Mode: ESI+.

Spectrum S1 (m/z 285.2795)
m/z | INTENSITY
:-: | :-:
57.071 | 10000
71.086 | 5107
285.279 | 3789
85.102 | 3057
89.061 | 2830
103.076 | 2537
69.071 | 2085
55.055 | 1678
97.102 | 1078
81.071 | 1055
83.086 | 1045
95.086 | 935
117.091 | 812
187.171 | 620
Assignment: Likely stearic acid, CCCCCCCCCCCCCCCCCC(=O)O or a close isomer (C18H36O2, [M+H]+). (p = 0.83). Retention time: 0.0 min.
Chance of each structure for C18H36O2 [M+H]+: stearic acid, CCCCCCCCCCCCCCCCCC(=O)O (26%) | ethyl hexadecanoate, CCCCCCCCCCCCCCCC(=O)OCC (6%) | something else (68%)
Peaks: 55.055: C4H7+ | 57.071: C4H9+ | 69.071: C5H9+ | 71.086: C5H11+ | 81.071: C6H9+ | 83.086: C6H11+ | 85.102: C6H13+ | 95.086: C7H11+ | 97.102: C7H13+ | 103.076: C5H11O2+ | 117.091: C6H13O2+ | 285.279: C18H37O2+ (precursor)

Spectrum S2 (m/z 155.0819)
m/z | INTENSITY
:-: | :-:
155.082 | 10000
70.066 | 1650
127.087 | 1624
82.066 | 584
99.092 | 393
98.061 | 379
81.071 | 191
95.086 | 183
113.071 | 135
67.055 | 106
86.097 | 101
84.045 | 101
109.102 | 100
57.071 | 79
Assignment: Likely Cyclo-prolylglycine, O=C1NCC(=O)N2CCCC12 or a close isomer (C7H10N2O2, [M+H]+). (p = 0.74). Retention time: 0.0 min.
Chance of each structure for C7H10N2O2 [M+H]+: Cyclo-prolylglycine, O=C1NCC(=O)N2CCCC12 (46%) | something else (54%)
Peaks: 57.071: C4H9+ | 67.055: C5H7+ | 70.066: C4H8N+ | 81.071: C6H9+ | 82.066: C5H8N+ | 84.045: C4H6NO+ | 98.061: C5H8NO+ | 99.092: C5H11N2+ | 113.071: C5H9N2O+ | 127.087: C6H11N2O+ | 155.082: C7H11N2O2+ (precursor)

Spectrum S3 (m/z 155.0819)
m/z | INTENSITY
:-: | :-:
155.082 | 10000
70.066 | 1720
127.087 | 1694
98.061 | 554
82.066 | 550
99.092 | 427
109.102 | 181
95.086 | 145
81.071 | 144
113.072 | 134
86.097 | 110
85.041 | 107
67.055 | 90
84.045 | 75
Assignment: Likely Cyclo-prolylglycine, O=C1NCC(=O)N2CCCC12 or a close isomer (C7H10N2O2, [M+H]+). (p = 0.75). Retention time: 0.1 min.
Chance of each structure for C7H10N2O2 [M+H]+: Cyclo-prolylglycine, O=C1NCC(=O)N2CCCC12 (46%) | something else (54%)
Peaks: 67.055: C5H7+ | 70.066: C4H8N+ | 81.071: C6H9+ | 82.066: C5H8N+ | 84.045: C4H6NO+ | 85.041: C3H5N2O+ | 98.061: C5H8NO+ | 99.092: C5H11N2+ | 113.072: C5H9N2O+ | 127.087: C6H11N2O+ | 155.082: C7H11N2O2+ (precursor)

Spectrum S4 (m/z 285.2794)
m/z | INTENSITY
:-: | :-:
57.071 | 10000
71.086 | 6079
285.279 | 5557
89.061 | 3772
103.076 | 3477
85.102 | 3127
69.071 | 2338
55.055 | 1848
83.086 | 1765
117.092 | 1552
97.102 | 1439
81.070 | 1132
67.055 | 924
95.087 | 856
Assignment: Likely stearic acid, CCCCCCCCCCCCCCCCCC(=O)O or a close isomer (C18H36O2, [M+H]+). Class: Fatty Acyls. (p = 0.83). Retention time: 0.2 min.
Chance of each structure for C18H36O2 [M+H]+: stearic acid, CCCCCCCCCCCCCCCCCC(=O)O (26%) | ethyl hexadecanoate, CCCCCCCCCCCCCCCC(=O)OCC (6%) | something else (68%)
Peaks: 55.055: C4H7+ | 57.071: C4H9+ | 67.055: C5H7+ | 69.071: C5H9+ | 71.086: C5H11+ | 81.070: C6H9+ | 83.086: C6H11+ | 85.102: C6H13+ | 95.087: C7H11+ | 97.102: C7H13+ | 103.076: C5H11O2+ | 117.092: C6H13O2+ | 285.279: C18H37O2+ (precursor)

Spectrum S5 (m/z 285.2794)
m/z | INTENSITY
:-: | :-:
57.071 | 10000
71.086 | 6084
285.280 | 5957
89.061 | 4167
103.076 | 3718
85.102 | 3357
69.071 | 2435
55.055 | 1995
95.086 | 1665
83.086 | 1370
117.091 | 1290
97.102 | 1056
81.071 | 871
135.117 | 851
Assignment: Likely stearic acid, CCCCCCCCCCCCCCCCCC(=O)O or a close isomer (C18H36O2, [M+H]+). Class: Fatty Acyls. (p = 0.83). Retention time: 0.3 min.
Chance of each structure for C18H36O2 [M+H]+: stearic acid, CCCCCCCCCCCCCCCCCC(=O)O (26%) | ethyl hexadecanoate, CCCCCCCCCCCCCCCC(=O)OCC (6%) | something else (68%)
Peaks: 55.055: C4H7+ | 57.071: C4H9+ | 69.071: C5H9+ | 71.086: C5H11+ | 81.071: C6H9+ | 83.086: C6H11+ | 85.102: C6H13+ | 95.086: C7H11+ | 97.102: C7H13+ | 103.076: C5H11O2+ | 117.091: C6H13O2+ | 135.117: C10H15+ | 285.280: C18H37O2+ (precursor)

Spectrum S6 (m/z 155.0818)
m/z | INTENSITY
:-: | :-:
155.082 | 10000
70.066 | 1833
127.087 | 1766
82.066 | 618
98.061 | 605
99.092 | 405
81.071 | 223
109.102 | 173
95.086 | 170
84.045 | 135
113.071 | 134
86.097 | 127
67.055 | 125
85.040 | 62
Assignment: Likely Cyclo-prolylglycine, O=C1NCC(=O)N2CCCC12 or a close isomer (C7H10N2O2, [M+H]+). Class: Carboxylic acids and derivatives. (p = 0.75). Retention time: 0.3 min.
Chance of each structure for C7H10N2O2 [M+H]+: Cyclo-prolylglycine, O=C1NCC(=O)N2CCCC12 (46%) | something else (54%)
Peaks: 67.055: C5H7+ | 70.066: C4H8N+ | 81.071: C6H9+ | 82.066: C5H8N+ | 84.045: C4H6NO+ | 98.061: C5H8NO+ | 99.092: C5H11N2+ | 113.071: C5H9N2O+ | 127.087: C6H11N2O+ | 155.082: C7H11N2O2+ (precursor)

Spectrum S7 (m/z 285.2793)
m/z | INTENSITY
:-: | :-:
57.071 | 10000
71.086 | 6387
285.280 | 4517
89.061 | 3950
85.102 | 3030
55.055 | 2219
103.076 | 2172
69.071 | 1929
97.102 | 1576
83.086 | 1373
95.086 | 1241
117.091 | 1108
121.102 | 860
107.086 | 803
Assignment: Likely stearic acid, CCCCCCCCCCCCCCCCCC(=O)O or a close isomer (C18H36O2, [M+H]+). (p = 0.82). Retention time: 0.4 min.
Chance of each structure for C18H36O2 [M+H]+: stearic acid, CCCCCCCCCCCCCCCCCC(=O)O (26%) | ethyl hexadecanoate, CCCCCCCCCCCCCCCC(=O)OCC (6%) | something else (68%)
Peaks: 55.055: C4H7+ | 57.071: C4H9+ | 69.071: C5H9+ | 71.086: C5H11+ | 83.086: C6H11+ | 85.102: C6H13+ | 95.086: C7H11+ | 97.102: C7H13+ | 103.076: C5H11O2+ | 107.086: C8H11+ | 117.091: C6H13O2+ | 121.102: C9H13+ | 285.280: C18H37O2+ (precursor)

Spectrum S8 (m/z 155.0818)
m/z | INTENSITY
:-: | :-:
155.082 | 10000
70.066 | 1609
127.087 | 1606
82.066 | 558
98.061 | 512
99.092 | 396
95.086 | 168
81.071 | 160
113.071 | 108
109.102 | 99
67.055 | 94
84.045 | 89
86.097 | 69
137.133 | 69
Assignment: Likely Cyclo-prolylglycine, O=C1NCC(=O)N2CCCC12 or a close isomer (C7H10N2O2, [M+H]+). Class: Carboxylic acids and derivatives. (p = 0.75). Retention time: 0.4 min.
Chance of each structure for C7H10N2O2 [M+H]+: Cyclo-prolylglycine, O=C1NCC(=O)N2CCCC12 (46%) | something else (54%)
Peaks: 67.055: C5H7+ | 70.066: C4H8N+ | 81.071: C6H9+ | 82.066: C5H8N+ | 84.045: C4H6NO+ | 98.061: C5H8NO+ | 99.092: C5H11N2+ | 113.071: C5H9N2O+ | 127.087: C6H11N2O+ | 155.082: C7H11N2O2+ (precursor)

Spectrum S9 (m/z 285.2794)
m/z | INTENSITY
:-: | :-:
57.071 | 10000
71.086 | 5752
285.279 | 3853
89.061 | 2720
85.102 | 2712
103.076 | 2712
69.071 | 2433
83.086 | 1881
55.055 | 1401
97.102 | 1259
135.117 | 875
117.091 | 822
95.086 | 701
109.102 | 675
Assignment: Likely stearic acid, CCCCCCCCCCCCCCCCCC(=O)O or a close isomer (C18H36O2, [M+H]+). (p = 0.83). Retention time: 0.5 min.
Chance of each structure for C18H36O2 [M+H]+: stearic acid, CCCCCCCCCCCCCCCCCC(=O)O (26%) | ethyl hexadecanoate, CCCCCCCCCCCCCCCC(=O)OCC (6%) | something else (68%)
Peaks: 55.055: C4H7+ | 57.071: C4H9+ | 69.071: C5H9+ | 71.086: C5H11+ | 83.086: C6H11+ | 85.102: C6H13+ | 95.086: C7H11+ | 97.102: C7H13+ | 103.076: C5H11O2+ | 109.102: C8H13+ | 117.091: C6H13O2+ | 135.117: C10H15+ | 285.279: C18H37O2+ (precursor)

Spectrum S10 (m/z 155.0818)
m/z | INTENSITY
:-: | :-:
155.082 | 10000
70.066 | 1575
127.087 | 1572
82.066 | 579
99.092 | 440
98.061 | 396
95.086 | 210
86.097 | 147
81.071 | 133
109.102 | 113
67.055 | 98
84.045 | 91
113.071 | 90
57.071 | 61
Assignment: Likely Cyclo-prolylglycine, O=C1NCC(=O)N2CCCC12 or a close isomer (C7H10N2O2, [M+H]+). Class: Carboxylic acids and derivatives. (p = 0.75). Retention time: 0.5 min.
Chance of each structure for C7H10N2O2 [M+H]+: Cyclo-prolylglycine, O=C1NCC(=O)N2CCCC12 (46%) | something else (54%)
Peaks: 67.055: C5H7+ | 70.066: C4H8N+ | 81.071: C6H9+ | 82.066: C5H8N+ | 84.045: C4H6NO+ | 98.061: C5H8NO+ | 99.092: C5H11N2+ | 113.071: C5H9N2O+ | 127.087: C6H11N2O+ | 155.082: C7H11N2O2+ (precursor)

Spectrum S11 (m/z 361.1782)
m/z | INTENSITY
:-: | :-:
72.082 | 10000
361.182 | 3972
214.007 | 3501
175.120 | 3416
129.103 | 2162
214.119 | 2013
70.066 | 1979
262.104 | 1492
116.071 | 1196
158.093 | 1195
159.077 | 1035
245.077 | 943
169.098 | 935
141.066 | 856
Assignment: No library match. No confident formula. Low-mass fragments fit 159.077 C6H11N2O3+, 158.093 C6H12N3O2+, 141.066 C6H9N2O2+, 129.103 C6H13N2O+, 116.071 C5H10NO2+, 72.082 C4H10N+, 70.066 C4H8N+. Retention time: 0.6 min.

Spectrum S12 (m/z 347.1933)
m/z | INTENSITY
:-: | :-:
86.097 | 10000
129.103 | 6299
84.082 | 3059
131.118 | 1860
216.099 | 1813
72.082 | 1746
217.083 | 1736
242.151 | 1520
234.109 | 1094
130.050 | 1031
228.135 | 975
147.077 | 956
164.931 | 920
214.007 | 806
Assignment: Tentatively Ile-Gln-Ser, CCC(C)C(N)C(=O)NC(CCC(N)=O)C(=O)NC(CO)C(=O)O or a related isomer (C14H26N4O6, [M+H]+). Class: Polypeptides. (p = 0.51). Retention time: 0.7 min.
Chance of each structure for C14H26N4O6 [M+H]+: Ile-Gln-Ser, CCC(C)C(N)C(=O)NC(CCC(N)=O)C(=O)NC(CO)C(=O)O (20%) | Leu-Gln-Ser, CC(C)CC(N)C(=O)NC(CCC(N)=O)C(=O)NC(CO)C(=O)O (12%) | something else (68%)
Peaks: 72.082: C4H10N+ | 84.082: C5H10N+ | 86.097: C5H12N+ | 129.103: C6H13N2O+ | 130.050: C5H8NO3+ | 131.118: C6H15N2O+ | 147.077: C5H11N2O3+ | 216.099: C8H14N3O4+ | 217.083: C8H13N2O5+ | 228.135: C10H18N3O3+ | 234.109: C8H16N3O5+ | 242.151: C11H20N3O3+

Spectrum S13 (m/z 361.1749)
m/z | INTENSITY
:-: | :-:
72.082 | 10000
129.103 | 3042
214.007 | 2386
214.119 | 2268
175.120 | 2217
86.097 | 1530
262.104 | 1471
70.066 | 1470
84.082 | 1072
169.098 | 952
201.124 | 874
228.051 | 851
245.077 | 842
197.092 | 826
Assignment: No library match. No confident formula. Low-mass fragments fit 169.098 C8H13N2O2+, 129.103 C6H13N2O+, 86.097 C5H12N+, 84.082 C5H10N+, 72.082 C4H10N+, 70.066 C4H8N+. Retention time: 0.7 min.

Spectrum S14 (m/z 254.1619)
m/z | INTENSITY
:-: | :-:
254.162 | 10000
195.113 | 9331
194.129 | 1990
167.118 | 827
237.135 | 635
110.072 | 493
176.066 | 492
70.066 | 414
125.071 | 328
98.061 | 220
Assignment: Tentatively Verpacamide A, NC(N)=NCCCC1NC(=O)C2CCCN2C1=O or a related isomer (C11H19N5O2, [M+H]+). Class: Carboxylic acids and derivatives. (p = 0.60). Retention time: 0.7 min.
Chance of each structure for C11H19N5O2 [M+H]+: Verpacamide A, NC(N)=NCCCC1NC(=O)C2CCCN2C1=O (60%) | something else (40%)
Peaks: 70.066: C4H8N+ | 110.072: C5H8N3+ | 167.118: C9H15N2O+ | 194.129: C10H16N3O+ | 195.113: C10H15N2O2+ | 237.135: C11H17N4O2+ | 254.162: C11H20N5O2+ (precursor)

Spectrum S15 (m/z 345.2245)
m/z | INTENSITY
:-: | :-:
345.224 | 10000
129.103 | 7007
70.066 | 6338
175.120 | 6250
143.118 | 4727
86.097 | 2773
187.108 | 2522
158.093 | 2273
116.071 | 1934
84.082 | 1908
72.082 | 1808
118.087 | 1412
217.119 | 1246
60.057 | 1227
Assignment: Tentatively Gly-Ile-Arg, CCC(C)C(NC(=O)CN)C(=O)NC(CCCN=C(N)N)C(=O)O or a related isomer (C14H28N6O4, [M+H]+). Class: Polypeptides. (p = 0.51). Retention time: 0.7 min.
Peaks: 70.066: C4H8N+ | 72.082: C4H10N+ | 84.082: C5H10N+ | 86.097: C5H12N+ | 116.071: C5H10NO2+ | 118.087: C5H12NO2+ | 129.103: C6H13N2O+ | 143.118: C7H15N2O+ | 158.093: C6H12N3O2+ | 175.120: C6H15N4O2+ | 187.108: C8H15N2O3+ | 217.119: C9H17N2O4+ | 345.224: C14H29N6O4+ (precursor)

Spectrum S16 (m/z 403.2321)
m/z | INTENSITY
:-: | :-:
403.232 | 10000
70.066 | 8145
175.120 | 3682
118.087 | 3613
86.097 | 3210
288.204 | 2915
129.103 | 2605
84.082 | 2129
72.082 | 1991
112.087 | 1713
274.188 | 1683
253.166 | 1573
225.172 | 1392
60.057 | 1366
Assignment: Likely formula C16H30N6O6 ([M+H]+, ion C16H31N6O6+). (p = 0.70). Retention time: 0.7 min.
Chance of each structure for C16H30N6O6 [M+H]+: Asp-Ile-Arg, CCC(C)C(NC(=O)C(N)CC(=O)O)C(=O)NC(CCCN=C(N)N)C(=O)O (21%) | aspartylleucylarginine, CC(C)CC(NC(=O)C(N)CC(=O)O)C(=O)NC(CCCN=C(N)N)C(=O)O (9%) | leucylaspartylarginine, CC(C)CC(N)C(=O)NC(CC(=O)O)C(=O)NC(CCCN=C(N)N)C(=O)O (5%) | isoleucylaspartylarginine, CCC(C)C(N)C(=O)NC(CC(=O)O)C(=O)NC(CCCN=C(N)N)C(=O)O (5%) | something else (60%)
Peaks: 70.066: C4H8N+ | 72.082: C4H10N+ | 84.082: C5H10N+ | 86.097: C5H12N+ | 112.087: C5H10N3+ | 118.087: C5H12NO2+ | 129.103: C6H13N2O+ | 175.120: C6H15N4O2+ | 225.172: C11H21N4O+ | 274.188: C11H24N5O3+ | 288.204: C12H26N5O3+ | 403.232: C16H31N6O6+ (precursor)

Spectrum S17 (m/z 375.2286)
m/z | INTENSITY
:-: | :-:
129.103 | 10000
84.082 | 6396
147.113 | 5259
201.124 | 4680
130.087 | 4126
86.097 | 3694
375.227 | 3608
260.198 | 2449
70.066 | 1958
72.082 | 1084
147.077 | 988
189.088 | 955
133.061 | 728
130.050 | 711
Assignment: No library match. Candidate ion formulas, none certain: C21H31N2O4+ (80% of fragment height). If right, neutral C21H30N2O4, [M+H]+. If C21H31N2O4+: fragment formulas: 201.124 C9H17N2O3+, 189.088 C7H13N2O4+, 147.113 C6H15N2O2+, 147.077 C5H11N2O3+, 133.061 C4H9N2O3+, 130.087 C6H12NO2+, 130.050 C5H8NO3+, 129.103 C6H13N2O+, 86.097 C5H12N+, 84.082 C5H10N+, 72.082 C4H10N+, 70.066 C4H8N+. Retention time: 0.7 min.

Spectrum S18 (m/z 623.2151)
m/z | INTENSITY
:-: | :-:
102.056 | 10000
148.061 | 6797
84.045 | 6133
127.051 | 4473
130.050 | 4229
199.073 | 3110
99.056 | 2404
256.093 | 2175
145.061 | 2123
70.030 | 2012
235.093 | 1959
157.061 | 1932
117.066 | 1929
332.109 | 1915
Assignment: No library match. No confident formula. Low-mass fragments fit 157.061 C6H9N2O3+, 145.061 C5H9N2O3+, 130.050 C5H8NO3+, 127.051 C5H7N2O2+, 117.066 C4H9N2O2+, 102.056 C4H8NO2+, 99.056 C4H7N2O+, 84.045 C4H6NO+. Retention time: 0.8 min.

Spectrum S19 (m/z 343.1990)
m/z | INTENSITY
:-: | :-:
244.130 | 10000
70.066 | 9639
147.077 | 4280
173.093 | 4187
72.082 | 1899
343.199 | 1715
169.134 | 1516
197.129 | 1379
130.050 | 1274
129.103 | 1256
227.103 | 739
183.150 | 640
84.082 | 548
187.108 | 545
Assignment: Tentatively Val-Pro-Gln, CC(C)C(N)C(=O)N1CCCC1C(=O)NC(CCC(N)=O)C(=O)O or a related isomer (C15H26N4O5, [M+H]+). Class: Carboxylic acids and derivatives. (p = 0.69). Retention time: 0.9 min.
Chance of each structure for C15H26N4O5 [M+H]+: Val-Pro-Gln, CC(C)C(N)C(=O)N1CCCC1C(=O)NC(CCC(N)=O)C(=O)O (69%) | something else (31%)
Peaks: 70.066: C4H8N+ | 72.082: C4H10N+ | 84.082: C5H10N+ | 129.103: C6H13N2O+ | 130.050: C5H8NO3+ | 147.077: C5H11N2O3+ | 169.134: C9H17N2O+ | 173.093: C7H13N2O3+ | 183.150: C10H19N2O+ | 187.108: C8H15N2O3+ | 197.129: C10H17N2O2+ | 227.103: C10H15N2O4+ | 244.130: C10H18N3O4+ | 343.199: C15H27N4O5+ (precursor)

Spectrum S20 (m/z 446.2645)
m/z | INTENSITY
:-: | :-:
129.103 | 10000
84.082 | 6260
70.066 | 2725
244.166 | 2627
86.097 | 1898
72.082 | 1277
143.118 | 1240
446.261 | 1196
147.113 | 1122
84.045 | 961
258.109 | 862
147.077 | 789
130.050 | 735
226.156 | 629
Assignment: Likely formula C19H35N5O7 ([M+H]+, ion C19H36N5O7+). (p = 0.87). Retention time: 0.9 min.
Peaks: 70.066: C4H8N+ | 72.082: C4H10N+ | 84.045: C4H6NO+ | 84.082: C5H10N+ | 86.097: C5H12N+ | 129.103: C6H13N2O+ | 130.050: C5H8NO3+ | 143.118: C7H15N2O+ | 147.077: C5H11N2O3+ | 147.113: C6H15N2O2+ | 226.156: C11H20N3O2+ | 244.166: C11H22N3O3+ | 258.109: C10H16N3O5+ | 446.261: C19H36N5O7+ (precursor)

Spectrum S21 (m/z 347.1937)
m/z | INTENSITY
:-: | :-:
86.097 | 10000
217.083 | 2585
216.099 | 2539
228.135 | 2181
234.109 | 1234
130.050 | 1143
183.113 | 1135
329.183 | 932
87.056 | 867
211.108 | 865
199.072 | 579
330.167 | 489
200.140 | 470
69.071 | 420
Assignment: Tentatively Ile-Asn-Thr, CCC(C)C(N)C(=O)NC(CC(N)=O)C(=O)NC(C(=O)O)C(C)O or a related isomer (C14H26N4O6, [M+H]+). (p = 0.52). Retention time: 1.0 min.
Chance of each structure for C14H26N4O6 [M+H]+: Ile-Asn-Thr, CCC(C)C(N)C(=O)NC(CC(N)=O)C(=O)NC(C(=O)O)C(C)O (42%) | Leu-Asn-Thr, CC(C)CC(N)C(=O)NC(CC(N)=O)C(=O)NC(C(=O)O)C(C)O (7%) | something else (51%)
Peaks: 69.071: C5H9+ | 86.097: C5H12N+ | 87.056: C3H7N2O+ | 130.050: C5H8NO3+ | 183.113: C9H15N2O2+ | 199.072: C8H11N2O4+ | 200.140: C9H18N3O2+ | 211.108: C10H15N2O3+ | 216.099: C8H14N3O4+ | 217.083: C8H13N2O5+ | 228.135: C10H18N3O3+ | 234.109: C8H16N3O5+ | 329.183: C14H25N4O5+ | 330.167: C14H24N3O6+

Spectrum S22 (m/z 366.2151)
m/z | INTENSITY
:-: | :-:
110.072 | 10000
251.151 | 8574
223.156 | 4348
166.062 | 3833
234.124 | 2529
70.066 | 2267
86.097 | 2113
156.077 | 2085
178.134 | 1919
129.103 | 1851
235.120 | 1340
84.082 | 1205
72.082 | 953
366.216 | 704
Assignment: Tentatively CC(C)CC(N)C(=O)NC(Cc1cnc[nH]1)C(=O)N1CCCC1C(=O)O or a related isomer (C17H27N5O4, [M+H]+). (p = 0.53). Retention time: 1.0 min.
Chance of each structure for C17H27N5O4 [M+H]+: CC(C)CC(N)C(=O)NC(Cc1cnc[nH]1)C(=O)N1CCCC1C(=O)O (39%) | CCC(C)C(N)C(=O)NC(Cc1cnc[nH]1)C(=O)N1CCCC1C(=O)O (17%) | something else (44%)
Peaks: 70.066: C4H8N+ | 72.082: C4H10N+ | 84.082: C5H10N+ | 86.097: C5H12N+ | 110.072: C5H8N3+ | 129.103: C6H13N2O+ | 156.077: C6H10N3O2+ | 166.062: C7H8N3O2+ | 178.134: C10H16N3+ | 223.156: C11H19N4O+ | 234.124: C12H16N3O2+ | 235.120: C11H15N4O2+ | 251.151: C12H19N4O2+ | 366.216: C17H28N5O4+ (precursor)

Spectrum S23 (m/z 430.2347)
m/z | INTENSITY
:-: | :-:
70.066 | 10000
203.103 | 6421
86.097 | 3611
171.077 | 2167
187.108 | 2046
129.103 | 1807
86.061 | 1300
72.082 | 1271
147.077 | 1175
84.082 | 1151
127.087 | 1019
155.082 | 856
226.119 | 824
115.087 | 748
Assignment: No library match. Candidate ion formulas, none certain: C23H32N3O5+ (100% of fragment height). If right, neutral C23H31N3O5, [M+H]+. If C23H32N3O5+: peaks explained: 226.119 C10H16N3O3+, 203.103 C8H15N2O4+, 187.108 C8H15N2O3+, 171.077 C7H11N2O3+, 155.082 C7H11N2O2+, 147.077 C5H11N2O3+, 129.103 C6H13N2O+, 127.087 C6H11N2O+, 115.087 C5H11N2O+, 86.097 C5H12N+, 86.061 C4H8NO+, 84.082 C5H10N+, 72.082 C4H10N+, 70.066 C4H8N+. Retention time: 1.0 min.

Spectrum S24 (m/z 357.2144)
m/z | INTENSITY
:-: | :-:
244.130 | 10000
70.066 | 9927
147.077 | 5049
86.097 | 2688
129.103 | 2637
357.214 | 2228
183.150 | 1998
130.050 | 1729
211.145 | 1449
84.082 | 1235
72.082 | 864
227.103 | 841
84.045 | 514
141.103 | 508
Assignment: Tentatively Ile-Pro-Gln, CCC(C)C(N)C(=O)N1CCCC1C(=O)NC(CCC(N)=O)C(=O)O or a related isomer (C16H28N4O5, [M+H]+). (p = 0.52). Retention time: 1.0 min.
Chance of each structure for C16H28N4O5 [M+H]+: Leu-Pro-Gln, CC(C)CC(N)C(=O)N1CCCC1C(=O)NC(CCC(N)=O)C(=O)O (24%) | Ile-Pro-Gln, CCC(C)C(N)C(=O)N1CCCC1C(=O)NC(CCC(N)=O)C(=O)O (15%) | something else (61%)
Peaks: 70.066: C4H8N+ | 72.082: C4H10N+ | 84.045: C4H6NO+ | 84.082: C5H10N+ | 86.097: C5H12N+ | 129.103: C6H13N2O+ | 130.050: C5H8NO3+ | 141.103: C7H13N2O+ | 147.077: C5H11N2O3+ | 183.150: C10H19N2O+ | 211.145: C11H19N2O2+ | 227.103: C10H15N2O4+ | 244.130: C10H18N3O4+ | 357.214: C16H29N4O5+ (precursor)

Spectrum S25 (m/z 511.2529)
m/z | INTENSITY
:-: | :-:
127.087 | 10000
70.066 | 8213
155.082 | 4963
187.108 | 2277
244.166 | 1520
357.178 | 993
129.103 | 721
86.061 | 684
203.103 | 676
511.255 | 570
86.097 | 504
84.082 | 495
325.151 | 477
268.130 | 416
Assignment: Tentatively CC(NC(=O)C1CCCN1C(=O)CNC(=O)C1CC(O)CN1C(=O)C1CCCN1C(=O)CN)C(=O)O or a related isomer (C22H34N6O8, [M+H]+). Class: Polypeptides. (p = 0.64). Retention time: 1.0 min.
Chance of each structure for C22H34N6O8 [M+H]+: CC(NC(=O)C1CCCN1C(=O)CNC(=O)C1CC(O)CN1C(=O)C1CCCN1C(=O)CN)C(=O)O (64%) | something else (36%)
Peaks: 70.066: C4H8N+ | 84.082: C5H10N+ | 86.061: C4H8NO+ | 86.097: C5H12N+ | 127.087: C6H11N2O+ | 129.103: C6H13N2O+ | 155.082: C7H11N2O2+ | 187.108: C8H15N2O3+ | 203.103: C8H15N2O4+ | 244.166: C11H22N3O3+ | 268.130: C12H18N3O4+ | 325.151: C14H21N4O5+ | 357.178: C15H25N4O6+ | 511.255: C22H35N6O8+ (precursor)

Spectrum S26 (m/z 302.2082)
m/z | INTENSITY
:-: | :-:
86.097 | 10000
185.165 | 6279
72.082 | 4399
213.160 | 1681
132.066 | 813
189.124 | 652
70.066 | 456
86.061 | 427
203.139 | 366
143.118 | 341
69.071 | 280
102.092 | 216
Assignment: Tentatively Ile-Val-Ala, CCC(C)C(N)C(=O)NC(C(=O)NC(C)C(=O)O)C(C)C or a related isomer (C14H27N3O4, [M+H]+). Class: Polypeptides. (p = 0.51). Retention time: 1.1 min.
Chance of each structure for C14H27N3O4 [M+H]+: Ile-Val-Ala, CCC(C)C(N)C(=O)NC(C(=O)NC(C)C(=O)O)C(C)C (24%) | Val-Ile-Ala, CCC(C)C(NC(=O)C(N)C(C)C)C(=O)NC(C)C(=O)O (4%) | Leu-Val-Ala, CC(C)CC(N)C(=O)NC(C(=O)NC(C)C(=O)O)C(C)C (3%) | something else (69%)
Peaks: 70.066: C4H8N+ | 72.082: C4H10N+ | 86.061: C4H8NO+ | 86.097: C5H12N+ | 132.066: C5H10NO3+ | 185.165: C10H21N2O+ | 189.124: C8H17N2O3+ | 213.160: C11H21N2O2+

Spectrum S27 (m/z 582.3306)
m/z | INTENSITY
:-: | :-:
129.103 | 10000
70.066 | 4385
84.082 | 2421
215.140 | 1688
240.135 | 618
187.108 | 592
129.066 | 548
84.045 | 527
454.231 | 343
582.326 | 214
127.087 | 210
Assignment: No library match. Candidate ion formulas, none certain: C31H44N5O6+ (96% of fragment height). Low-mass fragments fit 129.103 C6H13N2O+, 129.066 C5H9N2O2+, 84.082 C5H10N+, 84.045 C4H6NO+, 70.066 C4H8N+. Retention time: 1.1 min.

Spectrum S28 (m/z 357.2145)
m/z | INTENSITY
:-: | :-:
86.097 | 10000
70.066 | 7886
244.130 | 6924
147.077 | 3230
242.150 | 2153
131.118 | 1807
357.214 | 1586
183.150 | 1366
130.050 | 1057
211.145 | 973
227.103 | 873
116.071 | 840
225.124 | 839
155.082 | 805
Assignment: Tentatively Ile-Pro-Gln, CCC(C)C(N)C(=O)N1CCCC1C(=O)NC(CCC(N)=O)C(=O)O or a related isomer (C16H28N4O5, [M+H]+). (p = 0.52). Retention time: 1.2 min.
Chance of each structure for C16H28N4O5 [M+H]+: Leu-Pro-Gln, CC(C)CC(N)C(=O)N1CCCC1C(=O)NC(CCC(N)=O)C(=O)O (15%) | Ile-Pro-Gln, CCC(C)C(N)C(=O)N1CCCC1C(=O)NC(CCC(N)=O)C(=O)O (12%) | something else (73%)
Peaks: 70.066: C4H8N+ | 86.097: C5H12N+ | 116.071: C5H10NO2+ | 130.050: C5H8NO3+ | 131.118: C6H15N2O+ | 147.077: C5H11N2O3+ | 155.082: C7H11N2O2+ | 183.150: C10H19N2O+ | 211.145: C11H19N2O2+ | 225.124: C11H17N2O3+ | 227.103: C10H15N2O4+ | 242.150: C11H20N3O3+ | 244.130: C10H18N3O4+ | 357.214: C16H29N4O5+ (precursor)

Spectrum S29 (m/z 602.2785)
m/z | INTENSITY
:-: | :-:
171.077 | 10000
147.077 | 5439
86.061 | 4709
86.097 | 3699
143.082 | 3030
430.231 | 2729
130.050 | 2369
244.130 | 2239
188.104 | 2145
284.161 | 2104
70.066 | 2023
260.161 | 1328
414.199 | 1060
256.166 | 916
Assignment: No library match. No confident formula. Low-mass fragments fit 171.077 C7H11N2O3+, 147.077 C5H11N2O3+, 143.082 C6H11N2O2+, 130.050 C5H8NO3+, 86.097 C5H12N+, 86.061 C4H8NO+, 70.066 C4H8N+. Retention time: 1.2 min.

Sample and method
Organism or sample type: Bifidobacterium longum
Mass spectrometer: Q Exactive
Preparation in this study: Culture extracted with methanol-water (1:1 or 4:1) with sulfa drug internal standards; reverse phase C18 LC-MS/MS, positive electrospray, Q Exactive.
Extract: methanol-water 1:1
Strain: ATCC 15697
Time: 24 h
Treatment: no chemical mixture (control)
Method: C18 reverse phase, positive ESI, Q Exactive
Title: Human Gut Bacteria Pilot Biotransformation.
Keywords: biotransformation, hamburger
Accession: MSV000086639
